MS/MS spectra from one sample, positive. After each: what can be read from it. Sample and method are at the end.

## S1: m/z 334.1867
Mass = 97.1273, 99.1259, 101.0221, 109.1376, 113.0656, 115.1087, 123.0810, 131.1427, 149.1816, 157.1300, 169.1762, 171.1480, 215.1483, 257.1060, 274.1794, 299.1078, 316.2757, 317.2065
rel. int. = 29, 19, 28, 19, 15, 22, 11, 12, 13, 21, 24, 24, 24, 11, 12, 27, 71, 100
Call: Low-mass fragments fit 131.1427 C8H19O+, 123.0810 C8H11O+. It comes off at 845 s.

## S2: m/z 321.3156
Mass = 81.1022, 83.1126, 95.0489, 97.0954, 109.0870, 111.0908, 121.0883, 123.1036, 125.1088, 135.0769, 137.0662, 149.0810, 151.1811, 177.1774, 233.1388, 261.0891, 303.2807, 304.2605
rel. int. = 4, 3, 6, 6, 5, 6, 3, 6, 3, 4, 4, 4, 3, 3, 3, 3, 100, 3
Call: Composition C22H41O+; not identified further. This scan alone may not settle the call. Much of the strong signal is not assigned to this ion. It comes off at 848 s.

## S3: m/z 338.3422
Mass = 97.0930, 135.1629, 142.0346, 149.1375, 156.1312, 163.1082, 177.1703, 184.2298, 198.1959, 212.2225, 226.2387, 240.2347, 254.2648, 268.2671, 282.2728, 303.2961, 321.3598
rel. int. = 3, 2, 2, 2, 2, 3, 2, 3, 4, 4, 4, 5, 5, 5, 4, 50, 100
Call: Best ion formula, uncertain: C22H44NO+. This scan alone may not settle the call. Much of the strong signal is not assigned to this ion. It comes off at 852 s.

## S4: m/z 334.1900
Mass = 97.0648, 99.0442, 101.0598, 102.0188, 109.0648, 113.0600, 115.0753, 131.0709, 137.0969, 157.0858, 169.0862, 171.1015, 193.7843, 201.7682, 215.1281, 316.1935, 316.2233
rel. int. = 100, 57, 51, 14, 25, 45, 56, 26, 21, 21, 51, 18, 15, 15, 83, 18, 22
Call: Low-mass fragments fit 137.0969 C9H13O+, 131.0709 C6H11O3+, 113.0600 C6H9O2+, 102.0188 C3H4NO3+, 101.0598 C5H9O2+, 99.0442 C5H7O2+. It comes off at 853 s.

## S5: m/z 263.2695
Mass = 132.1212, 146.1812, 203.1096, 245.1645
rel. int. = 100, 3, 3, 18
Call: Best ion formula, uncertain: C14H35N2O2+. This scan alone may not settle the call. Much of the strong signal is not assigned to this ion. It comes off at 855 s.

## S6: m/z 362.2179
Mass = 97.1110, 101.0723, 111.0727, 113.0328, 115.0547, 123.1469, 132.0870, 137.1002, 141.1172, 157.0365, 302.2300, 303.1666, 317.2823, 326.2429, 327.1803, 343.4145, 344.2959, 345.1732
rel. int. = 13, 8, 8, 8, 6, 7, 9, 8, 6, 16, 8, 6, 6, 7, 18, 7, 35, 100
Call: Composition C17H32NO7+; not identified further. This scan alone may not settle the call. It comes off at 857 s.

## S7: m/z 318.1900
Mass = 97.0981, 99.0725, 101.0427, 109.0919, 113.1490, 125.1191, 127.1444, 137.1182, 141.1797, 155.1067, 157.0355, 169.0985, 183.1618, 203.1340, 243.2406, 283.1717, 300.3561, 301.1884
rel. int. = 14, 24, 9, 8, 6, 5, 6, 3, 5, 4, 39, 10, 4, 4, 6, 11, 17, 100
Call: Composition C15H28NO6+; not identified further. This scan alone may not settle the call. It comes off at 859 s.

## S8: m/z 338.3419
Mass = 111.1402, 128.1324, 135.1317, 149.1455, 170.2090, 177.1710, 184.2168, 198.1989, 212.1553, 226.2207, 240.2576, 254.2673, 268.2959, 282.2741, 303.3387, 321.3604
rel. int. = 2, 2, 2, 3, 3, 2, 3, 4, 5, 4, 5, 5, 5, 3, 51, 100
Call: Best ion formula, uncertain: C22H44NO+. This scan alone may not settle the call. Much of the strong signal is not assigned to this ion. It comes off at 862 s.

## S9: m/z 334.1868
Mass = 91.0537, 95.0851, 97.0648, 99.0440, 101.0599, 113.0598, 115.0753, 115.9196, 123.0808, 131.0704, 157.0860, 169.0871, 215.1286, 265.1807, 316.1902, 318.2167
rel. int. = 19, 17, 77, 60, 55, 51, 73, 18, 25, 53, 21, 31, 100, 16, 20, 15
annotation = C7H7+, C7H11+, C6H9O+, C5H7O2+, C5H9O2+, C6H9O2+, C6H11O2+, -, C8H11O+, C6H11O3+, C8H13O3+, C9H13O3+, C11H19O4+, -, -, -
Call: Best ion formula, uncertain: C15H28NO7+. The call may need more than this one scan. It comes off at 862 s.

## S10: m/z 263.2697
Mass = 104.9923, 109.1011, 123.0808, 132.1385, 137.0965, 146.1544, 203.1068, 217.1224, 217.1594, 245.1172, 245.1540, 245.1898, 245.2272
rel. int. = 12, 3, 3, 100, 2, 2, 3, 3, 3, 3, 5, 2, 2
annotation = -, -, -, C7H18NO+, -, -, -, -, -, -, -, -, -
Call: Best ion formula, uncertain: C14H35N2O2+. It comes off at 863 s.

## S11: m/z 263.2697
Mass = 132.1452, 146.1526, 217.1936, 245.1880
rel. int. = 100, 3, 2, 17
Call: Best ion formula, uncertain: C14H35N2O2+. This scan alone may not settle the call. Much of the strong signal is not assigned to this ion. It comes off at 864 s.

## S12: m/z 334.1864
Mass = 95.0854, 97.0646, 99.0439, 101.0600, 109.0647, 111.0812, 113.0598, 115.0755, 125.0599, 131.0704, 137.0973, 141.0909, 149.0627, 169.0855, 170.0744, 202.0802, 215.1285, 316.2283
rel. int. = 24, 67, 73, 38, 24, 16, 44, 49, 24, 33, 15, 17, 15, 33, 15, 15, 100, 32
annotation = C7H11+, C6H9O+, C5H7O2+, C5H9O2+, C7H9O+, C7H11O+, C6H9O2+, C6H11O2+, C7H9O2+, C6H11O3+, C9H13O+, C8H13O2+, -, C9H13O3+, -, -, C11H19O4+, -
Call: Best ion formula, uncertain: C15H28NO7+. The call may need more than this one scan. It comes off at 877 s.

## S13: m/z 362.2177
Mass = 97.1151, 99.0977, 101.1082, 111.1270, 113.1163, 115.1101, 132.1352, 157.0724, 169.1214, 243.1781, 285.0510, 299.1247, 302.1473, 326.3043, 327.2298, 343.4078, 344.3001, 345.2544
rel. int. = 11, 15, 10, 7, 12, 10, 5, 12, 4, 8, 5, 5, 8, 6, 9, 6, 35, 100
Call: Composition C17H32NO7+; not identified further. This scan alone may not settle the call. It comes off at 880 s.

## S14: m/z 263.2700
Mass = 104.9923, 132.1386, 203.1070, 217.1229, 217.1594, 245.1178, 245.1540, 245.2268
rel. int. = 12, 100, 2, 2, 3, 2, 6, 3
annotation = -, C7H18NO+, -, -, -, -, -, -
Call: Best ion formula, uncertain: C14H35N2O2+. It comes off at 884 s.

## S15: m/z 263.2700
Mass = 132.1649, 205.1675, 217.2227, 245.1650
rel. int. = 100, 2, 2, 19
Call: Best ion formula, uncertain: C14H35N2O2+. This scan alone may not settle the call. Much of the strong signal is not assigned to this ion. It comes off at 885 s.

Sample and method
MS platform: LTQ Velos ETD
Preparation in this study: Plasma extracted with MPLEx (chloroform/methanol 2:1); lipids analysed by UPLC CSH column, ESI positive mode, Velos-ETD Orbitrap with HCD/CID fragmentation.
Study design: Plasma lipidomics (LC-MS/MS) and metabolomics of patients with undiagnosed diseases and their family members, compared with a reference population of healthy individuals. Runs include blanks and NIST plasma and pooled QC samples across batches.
Method: LC-MS/MS lipidomics, positive mode
Run type: pooled QC
Title: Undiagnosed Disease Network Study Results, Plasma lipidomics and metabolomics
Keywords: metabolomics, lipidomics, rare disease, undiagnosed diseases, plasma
